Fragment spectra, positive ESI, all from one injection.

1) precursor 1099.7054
m/z: 97.0294 | I: 7 (C5H5O2+),
m/z: 108.0408 | I: 5,
m/z: 138.0434 | I: 6,
m/z: 144.0534 | I: 5,
m/z: 186.0723 | I: 12,
m/z: 204.0463 | I: 7,
m/z: 204.0859 | I: 100 (C8H14NO5+),
m/z: 205.0901 | I: 7,
m/z: 227.1408 | I: 6 (C16H19O+),
m/z: 366.1349 | I: 37,
m/z: 367.1432 | I: 7,
m/z: 495.3546 | I: 5,
m/z: 528.1837 | I: 5,
m/z: 572.5217 | I: 46,
m/z: 573.4715 | I: 6,
m/z: 573.5234 | I: 9,
m/z: 574.5137 | I: 5,
m/z: 575.5276 | I: 5
Which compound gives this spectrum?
Tentative composition C54H103N2O20+. Retention time: 9.1 min.

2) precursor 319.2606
m/z: 79.0554 | I: 14 (C6H7+),
m/z: 91.0547 | I: 31 (C7H7+),
m/z: 93.0701 | I: 61 (C7H9+),
m/z: 95.0869 | I: 25,
m/z: 105.0698 | I: 100 (C8H9+),
m/z: 107.0849 | I: 27 (C8H11+),
m/z: 117.0701 | I: 18 (C9H9+),
m/z: 119.0857 | I: 37 (C9H11+),
m/z: 121.0996 | I: 30 (C9H13+ loss of C12H22O2),
m/z: 129.0695 | I: 31 (C10H9+ loss of C11H26O2),
m/z: 131.0802 | I: 11,
m/z: 133.0982 | I: 31,
m/z: 135.0766 | I: 11,
m/z: 135.1157 | I: 12 (C10H15+ loss of C11H20O2),
m/z: 147.1152 | I: 19 (C11H15+ loss of C10H20O2),
m/z: 161.1281 | I: 21,
m/z: 175.1080 | I: 16,
m/z: 203.1792 | I: 12 (C15H23+ loss of C6H12O2)
Annotation?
A weak lead: FA 20:4 methyl ester, C21H34O2, [M+H]+. A better scan would help confirm this. Retention time: 9.1 min.

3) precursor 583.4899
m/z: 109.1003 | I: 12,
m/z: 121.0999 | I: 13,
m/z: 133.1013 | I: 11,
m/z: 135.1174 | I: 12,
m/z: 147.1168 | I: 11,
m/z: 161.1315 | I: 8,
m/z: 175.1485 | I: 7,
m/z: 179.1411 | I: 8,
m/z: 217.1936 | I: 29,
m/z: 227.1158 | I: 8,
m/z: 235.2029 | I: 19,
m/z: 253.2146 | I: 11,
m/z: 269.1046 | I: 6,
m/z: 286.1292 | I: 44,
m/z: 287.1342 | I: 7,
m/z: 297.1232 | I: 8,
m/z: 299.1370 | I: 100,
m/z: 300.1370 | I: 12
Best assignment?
Composition C35H67O6+; not identified further. Another ion of the same compound would help confirm this. Much of the strong signal is not assigned to this ion. Retention time: 9.4 min.

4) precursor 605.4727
m/z: 87.0292 | I: 2,
m/z: 95.0885 | I: 3,
m/z: 97.1010 | I: 2 (C7H13+),
m/z: 115.9563 | I: 2,
m/z: 133.1037 | I: 2,
m/z: 134.1033 | I: 1,
m/z: 135.1155 | I: 3,
m/z: 163.1408 | I: 2,
m/z: 217.1889 | I: 2,
m/z: 218.1907 | I: 3,
m/z: 236.2088 | I: 2,
m/z: 237.2079 | I: 2,
m/z: 253.2190 | I: 2,
m/z: 307.2209 | I: 40 (C17H32NaO3+),
m/z: 308.2239 | I: 6,
m/z: 321.2375 | I: 22 (C18H34NaO3+),
m/z: 322.2444 | I: 5,
m/z: 605.4732 | I: 100 (C35H66NaO6+ (precursor))
Annotation?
Likely formula C35H66O6 ([M+Na]+, ion C35H66NaO6+). Another ion of the same compound would help confirm this. Retention time: 9.4 min.

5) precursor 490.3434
m/z: 249.0719 | I: 8,
m/z: 283.2433 | I: 5 (C21H31+),
m/z: 290.2037 | I: 5,
m/z: 305.1281 | I: 39 (C17H22O3P+ loss of C12H27N),
m/z: 306.1306 | I: 14,
m/z: 342.3062 | I: 4,
m/z: 361.1481 | I: 9,
m/z: 361.1888 | I: 100 (C21H30O3P+ loss of C8H19N),
m/z: 362.2040 | I: 9,
m/z: 417.2466 | I: 15,
m/z: 455.2082 | I: 4,
m/z: 473.3136 | I: 14 (C29H46O3P+ loss of NH3)
Best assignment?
Tentative composition C29H49NO3P+. Retention time: 9.5 min.
Structure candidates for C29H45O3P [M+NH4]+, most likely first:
- CC(C)(C)c1ccc(OP(C)(=O)Oc2ccc(C(C)(C)C)cc2C(C)(C)C)c(C(C)(C)C)c1 0.24
- bis(2,4-ditert-butylphenyl) methyl phosphite, COP(Oc1ccc(C(C)(C)C)cc1C(C)(C)C)Oc1ccc(C(C)(C)C)cc1C(C)(C)C 0.07
- other 0.69

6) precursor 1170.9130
m/z: 397.3129 | I: 6,
m/z: 397.3818 | I: 100 (C29H49+),
m/z: 398.3842 | I: 28,
m/z: 399.3957 | I: 4,
m/z: 511.2732 | I: 4,
m/z: 594.4724 | I: 8,
m/z: 595.4776 | I: 3,
m/z: 599.4251 | I: 13
What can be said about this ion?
Tentative composition C70H124NO12+. Another ion of the same compound would help confirm this. Retention time: 9.6 min.

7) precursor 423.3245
m/z: 95.0860 | I: 18 (C7H11+),
m/z: 107.0848 | I: 6 (C8H11+),
m/z: 109.0992 | I: 8 (C8H13+),
m/z: 121.0969 | I: 14,
m/z: 131.0764 | I: 7,
m/z: 133.1012 | I: 11 (C10H13+),
m/z: 137.0965 | I: 7 (C9H13O+),
m/z: 165.0897 | I: 100 (C10H13O2+),
m/z: 177.0868 | I: 7,
m/z: 177.1279 | I: 8 (C12H17O+),
m/z: 186.1052 | I: 8,
m/z: 189.0885 | I: 7 (C12H13O2+),
m/z: 192.1107 | I: 7,
m/z: 203.1026 | I: 6,
m/z: 203.1367 | I: 6,
m/z: 204.1075 | I: 6,
m/z: 205.1199 | I: 17 (C13H17O2+),
m/z: 216.1119 | I: 8
Annotation?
Tentative composition C29H43O2+. Retention time: 9.8 min.

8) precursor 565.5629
m/z: 147.1156 | I: 6 (C11H15+),
m/z: 174.1379 | I: 7,
m/z: 178.9012 | I: 5,
m/z: 187.1166 | I: 6,
m/z: 233.1651 | I: 6,
m/z: 239.0940 | I: 6,
m/z: 281.2943 | I: 17 (C18H37N2+),
m/z: 282.2777 | I: 92 (C18H36NO+),
m/z: 283.2509 | I: 5,
m/z: 283.2827 | I: 24,
m/z: 284.2684 | I: 8,
m/z: 299.3156 | I: 7,
m/z: 309.3219 | I: 9 (C20H41N2+),
m/z: 310.2246 | I: 6,
m/z: 310.3062 | I: 100 (C20H40NO+),
m/z: 311.3091 | I: 18,
m/z: 312.3229 | I: 6 (C20H42NO+),
m/z: 327.3379 | I: 13 (C20H43N2O+)
What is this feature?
Likely N-[2-(hexadecanoylamino)ethyl]octadecanamide, CCCCCCCCCCCCCCCCCC(=O)NCCNC(=O)CCCCCCCCCCCCCCC or a close isomer (C36H72N2O2, [M+H]+). Retention time: 10.0 min.
Structure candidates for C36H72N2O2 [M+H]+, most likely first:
- N-[2-(hexadecanoylamino)ethyl]octadecanamide, CCCCCCCCCCCCCCCCCC(=O)NCCNC(=O)CCCCCCCCCCCCCCC 0.71
- other 0.29

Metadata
Sample origin: Mus musculus
MS platform: maXis
Extract: methanol-water (7:3)
Background: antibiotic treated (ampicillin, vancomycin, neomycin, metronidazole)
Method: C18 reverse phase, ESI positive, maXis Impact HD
Health: healthy
Treatment: gavage of Glycocholic acid
Material: ileum
Dataset: Antibiotic Mice All Tissue
